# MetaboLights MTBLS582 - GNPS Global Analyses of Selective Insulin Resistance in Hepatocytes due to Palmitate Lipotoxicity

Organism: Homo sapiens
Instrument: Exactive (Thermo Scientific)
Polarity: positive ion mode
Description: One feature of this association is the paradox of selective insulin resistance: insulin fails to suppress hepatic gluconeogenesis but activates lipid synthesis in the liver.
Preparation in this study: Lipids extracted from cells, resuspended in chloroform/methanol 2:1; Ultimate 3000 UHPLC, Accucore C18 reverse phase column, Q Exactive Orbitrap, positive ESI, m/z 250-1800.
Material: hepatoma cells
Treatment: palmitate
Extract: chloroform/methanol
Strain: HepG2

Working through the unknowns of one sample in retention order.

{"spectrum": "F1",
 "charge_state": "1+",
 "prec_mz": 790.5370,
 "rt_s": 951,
 "msms": [[649.5187, 100], [184.0732, 84, "C5H15NO4P+"], [81.0705, 26, "C6H9+"], [95.0861, 26, "C7H11+"], [79.0549, 24, "C6H7+"], [91.0548, 12, "C7H7+"], [121.1014, 12, "C9H13+"], [185.0769, 11], [117.0698, 11, "C9H9+"], [90.0920, 9, "C4H12NO+"], [93.0704, 9, "C7H9+"], [86.0969, 9, "C5H12N+"], [119.0856, 9, "C9H11+"], [107.0860, 8, "C8H11+"]]}
-> The ion is C45H77NO8P+.

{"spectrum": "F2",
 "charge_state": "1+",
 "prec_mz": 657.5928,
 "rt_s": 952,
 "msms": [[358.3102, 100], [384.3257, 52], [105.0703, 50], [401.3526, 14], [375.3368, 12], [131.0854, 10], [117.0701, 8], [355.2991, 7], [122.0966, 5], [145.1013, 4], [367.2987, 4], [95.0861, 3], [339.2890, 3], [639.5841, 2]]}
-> Ion formula probably C42H77N2O3+.

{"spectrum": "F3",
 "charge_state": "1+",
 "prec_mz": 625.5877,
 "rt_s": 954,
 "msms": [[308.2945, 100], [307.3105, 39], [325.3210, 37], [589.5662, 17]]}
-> Ion formula probably C38H77N2O4+. This ion alone may not settle the call.

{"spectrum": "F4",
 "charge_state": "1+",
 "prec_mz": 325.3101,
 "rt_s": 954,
 "msms": [[247.2418, 100], [97.1017, 67, "C7H13+"], [83.0862, 66, "C6H11+"], [265.2521, 63], [135.1168, 63, "C10H15+ (C11H26O2 lost)"], [149.1324, 62, "C11H17+ (C10H24O2 lost)"], [95.0860, 60, "C7H11+"], [81.0706, 55, "C6H9+"], [121.1013, 54, "C9H13+"], [85.1018, 50, "C6H13+"], [163.1480, 48, "C12H19+ (C9H22O2 lost)"], [139.1116, 39, "C9H15O+ (C12H26O lost)"], [109.1015, 38, "C8H13+"], [125.0963, 36, "C8H13O+"]]}
-> The ion is C21H41O2+. Class: Fatty Acyls.

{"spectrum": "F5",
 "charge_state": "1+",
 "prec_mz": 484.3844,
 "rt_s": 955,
 "msms": [[89.0603, 100, "C4H9O2+"], [133.0860, 72, "C6H13O3+"], [85.1019, 47, "C6H13+"], [177.1121, 25, "C8H17O4+"], [83.0863, 10, "C6H11+"], [141.1636, 8, "C10H21+"], [99.1172, 5, "C7H15+"], [107.0703, 5, "C4H11O3+"], [87.0448, 5, "C4H7O2+"], [117.0909, 5, "C6H13O2+"], [185.1894, 3], [327.2002, 3], [229.2156, 2], [239.1488, 2]]}
-> [M+NH4]+ of C24H50O8; a weak lead is CCCCCCCCCCOCCOCCOCCOCCOCCOCCOCCO or something close to it. Class: Organooxygen compounds.
Ranked candidates for C24H50O8 [M+NH4]+: CCCCCCCCCCOCCOCCOCCOCCOCCOCCOCCO: 54%; something else: 46%

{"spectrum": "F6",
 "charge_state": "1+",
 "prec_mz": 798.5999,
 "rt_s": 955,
 "msms": [[198.0889, 100, "C6H17NO4P+"], [86.0971, 12, "C5H12N+"], [139.0154, 11, "C3H8O4P+"], [184.0732, 4], [327.2894, 4]]}
-> Ion formula probably C45H85NO8P+.

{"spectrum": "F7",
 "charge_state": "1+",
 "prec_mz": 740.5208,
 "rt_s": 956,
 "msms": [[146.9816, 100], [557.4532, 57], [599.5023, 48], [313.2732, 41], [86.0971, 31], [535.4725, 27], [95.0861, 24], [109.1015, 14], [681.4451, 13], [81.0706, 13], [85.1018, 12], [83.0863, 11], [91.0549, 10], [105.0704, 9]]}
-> Ion formula probably C41H75NO8P+.

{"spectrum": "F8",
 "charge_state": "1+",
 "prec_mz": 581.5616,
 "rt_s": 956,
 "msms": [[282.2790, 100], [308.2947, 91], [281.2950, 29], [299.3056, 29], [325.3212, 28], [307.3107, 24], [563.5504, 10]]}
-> Ion C36H73N2O3+, likely [M+H]+ of C36H72N2O3; structure open.

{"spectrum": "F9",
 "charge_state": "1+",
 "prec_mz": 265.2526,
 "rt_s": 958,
 "msms": [[265.2523, 100, "precursor"], [247.2419, 83], [95.0861, 78, "C7H11+ (C11H22O lost)"], [97.1017, 63, "C7H13+ (C11H20O lost)"], [83.0862, 63, "C6H11+ (C12H22O lost)"], [81.0706, 57, "C6H9+ (C12H24O lost)"], [109.1015, 50, "C8H13+ (C10H20O lost)"], [135.1168, 50, "C10H15+ (C8H18O lost)"], [121.1014, 48, "C9H13+ (C9H20O lost)"], [149.1325, 42, "C11H17+ (C7H16O lost)"], [111.1171, 29, "C8H15+ (C10H18O lost)"], [107.0859, 27, "C8H11+ (C10H22O lost)"], [163.1480, 27, "C12H19+ (C6H14O lost)"], [93.0704, 24, "C7H9+ (C11H24O lost)"]]}
-> The ion is C18H33O+. Class: Fatty Acyls.

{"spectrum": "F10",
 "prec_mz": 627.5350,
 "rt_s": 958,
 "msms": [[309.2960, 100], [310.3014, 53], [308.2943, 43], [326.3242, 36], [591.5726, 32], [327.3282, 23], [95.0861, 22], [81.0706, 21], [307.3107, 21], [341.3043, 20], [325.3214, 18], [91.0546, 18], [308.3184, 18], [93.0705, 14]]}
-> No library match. No formula scored well. By mass alone: 95.0861 C7H11+, 93.0705 C7H9+, 91.0546 C7H7+, 81.0706 C6H9+. Possible markers: 91.0546 (benzyl or tropylium).

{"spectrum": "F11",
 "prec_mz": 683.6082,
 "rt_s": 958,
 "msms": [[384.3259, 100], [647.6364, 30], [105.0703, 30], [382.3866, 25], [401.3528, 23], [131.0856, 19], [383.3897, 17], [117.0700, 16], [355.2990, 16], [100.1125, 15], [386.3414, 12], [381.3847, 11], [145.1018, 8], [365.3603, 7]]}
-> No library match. No formula scored well. By mass alone: 145.1018 C11H13+, 131.0856 C10H11+, 117.0700 C9H9+, 105.0703 C8H9+, 100.1125 C6H14N+.

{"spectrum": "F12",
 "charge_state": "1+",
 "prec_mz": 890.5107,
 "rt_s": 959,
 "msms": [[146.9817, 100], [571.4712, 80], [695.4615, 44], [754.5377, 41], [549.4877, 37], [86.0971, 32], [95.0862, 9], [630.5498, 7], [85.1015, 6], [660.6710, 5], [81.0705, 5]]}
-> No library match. No formula scored well. By mass alone: 95.0862 C7H11+, 86.0971 C5H12N+, 85.1015 C6H13+, 81.0705 C6H9+. Possible markers: 86.0971 (leucine or isoleucine immonium).

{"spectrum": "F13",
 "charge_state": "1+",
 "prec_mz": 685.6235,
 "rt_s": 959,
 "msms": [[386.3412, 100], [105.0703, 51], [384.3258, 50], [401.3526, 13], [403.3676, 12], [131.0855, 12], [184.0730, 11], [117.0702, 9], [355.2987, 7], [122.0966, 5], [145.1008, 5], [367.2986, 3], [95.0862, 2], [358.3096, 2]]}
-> Ion formula probably C44H81N2O3+.

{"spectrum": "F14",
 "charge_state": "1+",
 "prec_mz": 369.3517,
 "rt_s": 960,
 "msms": [[369.3511, 100, "precursor"], [161.1325, 67, "C12H17+"], [147.1169, 45, "C11H15+"], [95.0863, 40, "C7H11+"], [135.1167, 39, "C10H15+"], [109.1016, 33, "C8H13+"], [175.1479, 31, "C13H19+ (C14H26 lost)"], [81.0705, 28, "C6H9+"], [149.1328, 27, "C11H17+"], [198.1859, 25], [83.0862, 20, "C6H11+"], [121.1013, 17, "C9H13+"], [123.1172, 17, "C9H15+"], [215.1795, 16, "C16H23+ (C11H22 lost)"]]}
-> [M+H-2H2O]+ of C27H48O2; a weak lead is 5-beta-cholestan-3-beta,6-beta-diol, CC(C)CCCC(C)C1CCC2C3CC(O)C4CC(O)CCC4(C)C3CCC12C or something close to it. Class: Steroids and steroid derivatives.
Ranked candidates: Cholesterol, CC(C)CCCC(C)C1CCC2C3CC=C4CC(O)CCC4(C)C3CCC12C as [M+H-H2O]+: 30%; 5-beta-cholestan-3-beta,6-beta-diol, CC(C)CCCC(C)C1CCC2C3CC(O)C4CC(O)CCC4(C)C3CCC12C as [M+H-2H2O]+: 5%; something else: 65%

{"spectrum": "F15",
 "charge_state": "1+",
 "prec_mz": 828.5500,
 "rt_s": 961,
 "msms": [[645.4850, 100, "C34H71NaO7P+ (C12H9NO lost)"], [146.9817, 49, "C2H5NaO4P+"], [86.0971, 28, "C5H12N+"], [134.9816, 20, "CH5NaO4P+"], [673.5165, 15, "C36H75NaO7P+ (C10H5NO lost)"], [178.0240, 14, "C3H10NNaO4P+"], [769.4766, 12], [760.4800, 12], [623.5033, 7], [446.0912, 5], [694.8200, 4], [216.9251, 4], [481.5075, 4], [415.4514, 4]]}
-> Likely the lipid PC 38:6 (C46H80NO8P, [M+Na]+).

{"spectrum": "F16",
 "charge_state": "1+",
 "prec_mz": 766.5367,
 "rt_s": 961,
 "msms": [[625.5181, 100], [339.2887, 73], [146.9817, 54], [95.0861, 39, "C7H11+"], [583.4678, 35], [81.0706, 26, "C6H9+"], [184.0729, 26, "C9H12O4+•"], [91.0546, 22, "C7H7+"], [109.1018, 21, "C8H13+"], [86.0971, 18, "C5H12N+"], [133.1014, 18, "C10H13+"], [121.1012, 17, "C9H13+"], [93.0704, 17, "C7H9+"], [203.1795, 16, "C15H23+"]]}
-> The ion is C43H77NO8P+. Class: Glycerophospholipids.

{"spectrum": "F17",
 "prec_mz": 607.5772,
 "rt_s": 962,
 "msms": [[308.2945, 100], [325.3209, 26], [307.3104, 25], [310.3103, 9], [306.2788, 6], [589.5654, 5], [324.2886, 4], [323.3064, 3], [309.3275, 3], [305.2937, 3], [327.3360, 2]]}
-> Ion formula probably C38H75N2O3+. This ion alone may not settle the call.

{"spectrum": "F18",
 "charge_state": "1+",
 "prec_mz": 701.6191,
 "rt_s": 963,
 "msms": [[384.3256, 100], [401.3521, 43], [105.0703, 18, "C8H9+"], [131.0855, 14, "C10H11+"], [355.2989, 14], [117.0701, 13, "C9H9+"], [665.5960, 7], [145.1009, 6, "C11H13+"], [367.2982, 6, "C21H39N2O3+"], [187.1477, 3], [173.1326, 3], [159.1167, 3], [143.0854, 2], [122.0963, 2]]}
-> Ion formula probably C44H81N2O4+. Class: Fatty Acyls.
Ranked candidates for C44H80N2O4 [M+H]+: CCCCCCC(O)CCCCCCCCCCC(=O)NCc1cccc(CNC(=O)CCCCCCCCCCC(O)CCCCCC)c1: 42%; something else: 58%

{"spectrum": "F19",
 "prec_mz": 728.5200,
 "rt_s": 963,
 "msms": [[146.9817, 100, "C2H5NaO4P+"], [545.4527, 47], [523.4712, 29, "C31H64NaO4+"], [86.0971, 25, "C5H12N+"], [669.4412, 15], [95.0858, 10, "C7H11+"], [184.0737, 7], [728.5187, 6, "precursor"], [81.0706, 5, "C6H9+"], [211.2050, 4], [109.1015, 4, "C8H13+"], [178.0239, 4, "C3H10NNaO4P+"], [85.1020, 4], [83.0860, 4]]}
-> Ion C38H76NNaO8P+, likely [M+Na]+ of C38H76NO8P; structure open. Class: Glycerophospholipids.

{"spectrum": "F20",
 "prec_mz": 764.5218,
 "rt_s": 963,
 "msms": [[623.5028, 100], [184.0734, 47, "C5H15NO4P+"], [95.0860, 31, "C7H11+"], [81.0705, 24, "C6H9+"], [91.0548, 22, "C7H7+"], [93.0705, 20, "C7H9+"], [339.2881, 17], [185.0770, 15], [83.0862, 14, "C6H11+"], [105.0703, 13, "C8H9+"], [119.0857, 13, "C9H11+"], [97.1017, 12, "C7H13+"], [79.0550, 12, "C6H7+"], [133.1011, 11, "C10H13+"]]}
-> The ion is C43H75NO8P+.

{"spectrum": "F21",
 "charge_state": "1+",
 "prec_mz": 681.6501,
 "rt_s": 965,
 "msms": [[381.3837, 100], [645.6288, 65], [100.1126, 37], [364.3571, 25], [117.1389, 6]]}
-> The ion is C42H85N2O4+.

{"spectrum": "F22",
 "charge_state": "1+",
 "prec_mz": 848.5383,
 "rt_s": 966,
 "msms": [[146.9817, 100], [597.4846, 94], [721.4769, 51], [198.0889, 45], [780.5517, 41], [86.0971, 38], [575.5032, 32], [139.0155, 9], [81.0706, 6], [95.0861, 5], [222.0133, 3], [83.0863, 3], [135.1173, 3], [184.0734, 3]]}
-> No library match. No formula scored well. By mass alone: 95.0861 C7H11+, 86.0971 C5H12N+, 81.0706 C6H9+.

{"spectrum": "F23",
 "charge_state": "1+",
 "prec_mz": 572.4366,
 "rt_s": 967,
 "msms": [[89.0604, 100, "C4H9O2+"], [133.0860, 57, "C6H13O3+"], [85.1019, 37, "C6H13+"], [177.1123, 16, "C8H17O4+"], [141.1639, 6, "C10H21+"], [83.0863, 5, "C6H11+"], [87.0448, 5, "C4H7O2+"], [117.0914, 4], [360.9301, 3], [372.9577, 3], [249.2974, 3], [310.7646, 3], [266.1793, 2]]}
-> [M+NH4]+ of C28H58O10; a weak lead is CCCCCCCCCCOCCOCCOCCOCCOCCOCCOCCOCCOCCO or something close to it. Class: Organooxygen compounds.
Ranked candidates for C28H58O10 [M+NH4]+: CCCCCCCCCCOCCOCCOCCOCCOCCOCCOCCOCCOCCO: 32%; CC(C)CCCCCCCOCCOCCOCCOCCOCCOCCOCCOCCOCCO: 4%; something else: 64%

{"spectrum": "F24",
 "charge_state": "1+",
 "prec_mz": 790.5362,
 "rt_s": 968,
 "msms": [[649.5173, 100], [184.0733, 70, "C5H15NO4P+"], [95.0861, 21, "C7H11+"], [185.0766, 20], [91.0547, 19, "C7H7+"], [81.0706, 18, "C6H9+"], [79.0549, 17, "C6H7+"], [93.0703, 15, "C7H9+"], [121.1011, 12, "C9H13+"], [119.0858, 7, "C9H11+"], [242.0778, 7], [186.0778, 7], [97.1014, 7, "C7H13+"], [83.0862, 7, "C6H11+"]]}
-> The ion is C45H77NO8P+. Class: Glycerophospholipids.

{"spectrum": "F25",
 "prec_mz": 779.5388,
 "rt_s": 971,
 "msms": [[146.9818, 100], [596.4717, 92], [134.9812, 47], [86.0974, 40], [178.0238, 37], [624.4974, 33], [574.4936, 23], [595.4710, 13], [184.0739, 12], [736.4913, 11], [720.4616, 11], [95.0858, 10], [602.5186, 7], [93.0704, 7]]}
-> Tentatively the lipid PC 34:3 (C42H78NO8P, [M+Na]+). What was isolated is the M+1 isotope of that ion.

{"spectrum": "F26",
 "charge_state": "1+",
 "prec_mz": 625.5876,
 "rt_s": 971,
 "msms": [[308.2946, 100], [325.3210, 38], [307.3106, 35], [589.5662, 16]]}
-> The ion is C38H77N2O4+.

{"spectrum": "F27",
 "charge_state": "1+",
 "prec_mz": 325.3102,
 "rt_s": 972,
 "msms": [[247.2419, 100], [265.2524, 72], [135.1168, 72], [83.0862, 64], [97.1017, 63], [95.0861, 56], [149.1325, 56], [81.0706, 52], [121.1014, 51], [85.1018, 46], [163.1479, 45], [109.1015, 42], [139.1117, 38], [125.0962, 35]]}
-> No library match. No formula scored well. By mass alone: 125.0962 C8H13O+, 121.1014 C9H13+, 109.1015 C8H13+, 97.1017 C7H13+, 95.0861 C7H11+, 85.1018 C6H13+, 83.0862 C6H11+, 81.0706 C6H9+.

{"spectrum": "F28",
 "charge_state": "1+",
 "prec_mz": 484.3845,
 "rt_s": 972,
 "msms": [[89.0603, 100, "C4H9O2+"], [133.0859, 62, "C6H13O3+"], [85.1018, 43, "C6H13+"], [177.1120, 21, "C8H17O4+"], [83.0863, 9, "C6H11+"], [117.0912, 6, "C6H13O2+"], [327.2009, 5], [99.1175, 5, "C7H15+"], [141.1635, 4, "C10H21+"], [229.2166, 4], [467.3556, 4], [87.0446, 2], [107.0706, 2]]}
-> [M+NH4]+ of C24H50O8; a weak lead is CCCCCCCCCCOCCOCCOCCOCCOCCOCCOCCO or something close to it. Class: Organooxygen compounds.
Ranked candidates for C24H50O8 [M+NH4]+: CCCCCCCCCCOCCOCCOCCOCCOCCOCCOCCO: 54%; something else: 46%

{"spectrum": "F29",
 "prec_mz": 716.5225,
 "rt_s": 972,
 "msms": [[575.5031, 100], [184.0732, 31, "C5H15NO4P+"], [95.0861, 21, "C7H11+"], [81.0706, 16, "C6H9+"], [83.0862, 13, "C6H11+"], [109.1014, 12, "C8H13+"], [121.1015, 12, "C9H13+"], [97.1017, 10, "C7H13+"], [135.1168, 9, "C10H15+"], [123.1171, 7, "C9H15+"], [107.0859, 7, "C8H11+"], [265.2517, 6], [93.0704, 5, "C7H9+"], [237.2206, 5]]}
-> The ion is C39H75NO8P+. Class: Glycerophospholipids.
